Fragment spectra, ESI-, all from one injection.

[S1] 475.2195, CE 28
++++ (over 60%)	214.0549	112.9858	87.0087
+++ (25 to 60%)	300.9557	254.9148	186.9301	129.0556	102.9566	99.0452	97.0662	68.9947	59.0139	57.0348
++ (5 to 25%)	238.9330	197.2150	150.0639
Low-mass fragments fit 99.0452 C5H7O2-, 97.0662 C6H9O-, 87.0087 C3H3O3-, 59.0139 C2H3O2-, 57.0348 C3H5O-. No confident formula. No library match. The spectrum may be mixed. tR 739 s.

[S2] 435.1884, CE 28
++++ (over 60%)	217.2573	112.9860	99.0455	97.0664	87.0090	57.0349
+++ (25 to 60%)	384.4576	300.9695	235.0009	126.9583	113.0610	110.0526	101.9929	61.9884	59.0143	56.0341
Ion formula probably C19H31O11-. Another ion of the same compound would help confirm this. Much of the strong signal is not assigned to this ion. The spectrum may be mixed. tR 740 s.

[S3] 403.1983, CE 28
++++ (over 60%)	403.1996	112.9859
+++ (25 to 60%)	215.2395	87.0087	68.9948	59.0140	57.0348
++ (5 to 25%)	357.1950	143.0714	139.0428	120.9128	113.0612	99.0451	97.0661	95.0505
Ion formula probably C19H31O9-. This spectrum alone may not be enough to confirm it. The spectrum may be mixed. tR 740 s.
Annotated peaks: m/z 57.0348 C3H5O- | m/z 59.0140 C2H3O2- | m/z 87.0087 C3H3O3- | m/z 95.0505 C6H7O- | m/z 97.0661 C6H9O- | m/z 99.0451 C5H7O2- | m/z 113.0612 C6H9O2- | m/z 143.0714 C7H11O3- | m/z 403.1996 C19H31O9- (precursor)

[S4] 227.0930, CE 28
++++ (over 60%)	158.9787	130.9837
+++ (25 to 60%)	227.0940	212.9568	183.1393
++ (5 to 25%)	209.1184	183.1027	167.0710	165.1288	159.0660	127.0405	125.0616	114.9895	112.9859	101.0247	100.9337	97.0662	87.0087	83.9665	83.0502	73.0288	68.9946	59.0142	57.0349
Ion formula probably C11H15O5-. The spectrum may be mixed. tR 741 s.

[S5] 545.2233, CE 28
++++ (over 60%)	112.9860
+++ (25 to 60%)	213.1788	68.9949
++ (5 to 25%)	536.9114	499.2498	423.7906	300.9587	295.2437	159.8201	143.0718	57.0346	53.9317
Ion formula probably C23H36F3O11-. Another ion of the same compound would help confirm this. The spectrum may be mixed. tR 741 s.
Annotated peaks: m/z 57.0346 C3H5O- | m/z 68.9949 CF3- | m/z 112.9860 C2F3O2- | m/z 143.0718 C7H11O3-

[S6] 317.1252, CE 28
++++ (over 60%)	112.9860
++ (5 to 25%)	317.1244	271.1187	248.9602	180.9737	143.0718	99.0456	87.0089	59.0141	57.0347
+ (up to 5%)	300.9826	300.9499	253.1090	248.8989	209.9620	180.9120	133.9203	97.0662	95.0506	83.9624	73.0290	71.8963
The ion is C14H21O8-. Another ion of the same compound would help confirm this. The spectrum may be mixed. tR 742 s.

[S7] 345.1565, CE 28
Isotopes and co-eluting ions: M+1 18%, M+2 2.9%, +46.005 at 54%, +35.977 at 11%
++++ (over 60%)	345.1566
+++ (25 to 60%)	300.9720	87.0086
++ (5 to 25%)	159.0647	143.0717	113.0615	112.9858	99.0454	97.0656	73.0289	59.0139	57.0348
Reads as magnesium adduct ion (MgC15H28NO4Cl-). tR 742 s.

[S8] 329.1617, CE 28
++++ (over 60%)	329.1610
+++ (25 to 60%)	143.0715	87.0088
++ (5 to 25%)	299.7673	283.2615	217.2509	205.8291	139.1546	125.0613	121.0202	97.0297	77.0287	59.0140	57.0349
Ion formula probably C16H25O7-. This scan alone may not settle the call. The spectrum may be mixed. tR 746 s.
Annotated peaks: m/z 57.0349 C3H5O- | m/z 59.0140 C2H3O2- | m/z 87.0088 C3H3O3- | m/z 97.0297 C5H5O2- | m/z 125.0613 C7H9O2- | m/z 143.0715 C7H11O3- (loss of C9H14O4) | m/z 329.1610 C16H25O7- (precursor)

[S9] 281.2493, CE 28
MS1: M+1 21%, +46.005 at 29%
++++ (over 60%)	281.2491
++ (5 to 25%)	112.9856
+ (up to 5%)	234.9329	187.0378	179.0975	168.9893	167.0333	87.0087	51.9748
Ion formula probably C18H33O2-. tR 747 s.

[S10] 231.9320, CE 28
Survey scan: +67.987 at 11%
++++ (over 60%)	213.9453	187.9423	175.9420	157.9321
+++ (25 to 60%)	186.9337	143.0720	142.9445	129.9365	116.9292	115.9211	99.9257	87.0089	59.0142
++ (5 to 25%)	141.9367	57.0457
Reads as inorganic or metal-containing ion. tR 748 s.

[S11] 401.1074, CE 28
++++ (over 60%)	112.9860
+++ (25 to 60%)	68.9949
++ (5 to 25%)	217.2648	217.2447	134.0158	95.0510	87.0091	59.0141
Ion formula probably C15H20F3O9-. Another ion of the same compound would help confirm this. The spectrum may be mixed. tR 749 s.
Annotated peaks: m/z 59.0141 C2H3O2- | m/z 68.9949 CF3- | m/z 87.0091 C3H3O3- | m/z 112.9860 C2F3O2-

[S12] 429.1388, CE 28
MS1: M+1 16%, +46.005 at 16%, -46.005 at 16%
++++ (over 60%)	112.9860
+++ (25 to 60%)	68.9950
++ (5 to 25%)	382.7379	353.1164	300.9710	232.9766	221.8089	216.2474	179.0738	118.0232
Ion formula probably C17H24F3O9-. Another ion of the same compound would help confirm this. tR 754 s.
Annotated peaks: m/z 68.9950 CF3- | m/z 112.9860 C2F3O2-

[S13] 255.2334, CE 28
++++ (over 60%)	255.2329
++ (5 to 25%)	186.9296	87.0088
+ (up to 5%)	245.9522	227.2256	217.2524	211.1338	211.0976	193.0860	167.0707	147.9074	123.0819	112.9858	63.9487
Ion formula probably C16H31O2-. May be an in-source fragment. The spectrum may be mixed. tR 754 s.

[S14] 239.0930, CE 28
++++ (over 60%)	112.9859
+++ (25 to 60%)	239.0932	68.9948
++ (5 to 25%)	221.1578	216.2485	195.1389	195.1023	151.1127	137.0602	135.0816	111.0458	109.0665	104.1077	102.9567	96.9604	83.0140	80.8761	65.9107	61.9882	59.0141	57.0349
The ion is C12H15O5-. Another ion of the same compound would help confirm this. Much of the strong signal is not assigned to this ion. The spectrum may be mixed. tR 764 s.

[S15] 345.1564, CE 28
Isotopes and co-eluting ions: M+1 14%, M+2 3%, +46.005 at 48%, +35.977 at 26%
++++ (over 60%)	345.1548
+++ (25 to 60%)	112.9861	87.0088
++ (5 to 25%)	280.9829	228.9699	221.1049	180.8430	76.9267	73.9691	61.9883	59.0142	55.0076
Low-mass fragments fit 87.0088 C3H3O3-, 59.0142 C2H3O2-. No confident formula. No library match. tR 767 s.

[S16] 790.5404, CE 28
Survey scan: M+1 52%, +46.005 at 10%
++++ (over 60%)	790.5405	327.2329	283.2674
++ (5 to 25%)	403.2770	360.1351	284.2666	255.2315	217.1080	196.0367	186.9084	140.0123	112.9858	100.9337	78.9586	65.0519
The ion is C45H77NO8P-. tR 770 s.

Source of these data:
Organism or sample type: Mus musculus
Mass spectrometer: Thermo Q Exactive HF hybrid Orbitrap
Material: liver
Medium: standard chow diet
Dataset: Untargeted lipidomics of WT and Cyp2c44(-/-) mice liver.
